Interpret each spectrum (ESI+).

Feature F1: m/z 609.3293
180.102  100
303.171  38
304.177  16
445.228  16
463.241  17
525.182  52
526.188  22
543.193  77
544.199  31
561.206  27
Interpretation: Likely formula C33H44N4O7 ([M+H]+, ion C33H45N4O7+). Much of the strong signal is not assigned to this ion. Eluted at 269 s.

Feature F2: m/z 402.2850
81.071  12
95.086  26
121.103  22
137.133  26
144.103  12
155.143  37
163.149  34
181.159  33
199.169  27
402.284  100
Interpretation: Fragment formulas: 163.149 C12H19+, 155.143 C10H19O+. Likely formula C21H39NO6 ([M+H]+, ion C21H40NO6+). Confidence 0.88. Eluted at 273 s.

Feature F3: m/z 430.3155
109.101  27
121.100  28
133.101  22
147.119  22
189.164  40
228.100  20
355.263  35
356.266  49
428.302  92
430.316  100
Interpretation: By mass alone: 133.101 C10H13+, 109.101 C8H13+. Eluted at 274 s.

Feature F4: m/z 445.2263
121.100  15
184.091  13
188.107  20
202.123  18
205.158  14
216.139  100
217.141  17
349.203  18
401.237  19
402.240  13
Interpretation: Neutral losses: CO2 to 401.237. Eluted at 244 s.

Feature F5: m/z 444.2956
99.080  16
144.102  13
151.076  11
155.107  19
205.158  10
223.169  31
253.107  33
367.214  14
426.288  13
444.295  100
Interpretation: Tentative composition C23H42NO7+. Confidence 0.59. Eluted at 249 s.

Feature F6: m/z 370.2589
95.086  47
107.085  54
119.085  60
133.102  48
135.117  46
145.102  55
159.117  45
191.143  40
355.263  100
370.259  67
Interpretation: Fragment formulas: 145.102 C11H13+, 135.117 C10H15+, 133.102 C10H13+, 119.085 C9H11+, 107.085 C8H11+, 95.086 C7H11+. Tentative composition C20H36NO5+. Confidence 0.83. Eluted at 253 s.

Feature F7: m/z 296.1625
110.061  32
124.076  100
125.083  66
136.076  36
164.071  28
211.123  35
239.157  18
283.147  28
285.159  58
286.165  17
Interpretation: By mass alone: 136.076 C8H10NO+, 110.061 C6H8NO+. Possible markers: 136.076 (tyrosine immonium). Eluted at 247 s.

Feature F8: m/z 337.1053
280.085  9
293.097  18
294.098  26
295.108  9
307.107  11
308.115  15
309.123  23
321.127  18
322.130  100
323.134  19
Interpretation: Likely metal adduct ion. Confidence 0.54. Eluted at 256 s.

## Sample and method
Organism or sample type: Acinonyx jubatus
Mass spectrometer: maXis
Study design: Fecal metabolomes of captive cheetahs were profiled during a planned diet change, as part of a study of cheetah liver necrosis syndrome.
Preparation in this study: Fecal samples dried, extracted with cold 50% methanol, homogenized and centrifuged. UHPLC with a Kinetex C18 column, water/acetonitrile with 0.1% formic acid gradient, Bruker maXis Q-TOF, positive mode data-dependent MS/MS.
Material: feces
Extract: 50% methanol
Treatment: beef-only diet
Method: C18 UHPLC, maXis Q-TOF, positive mode
Title: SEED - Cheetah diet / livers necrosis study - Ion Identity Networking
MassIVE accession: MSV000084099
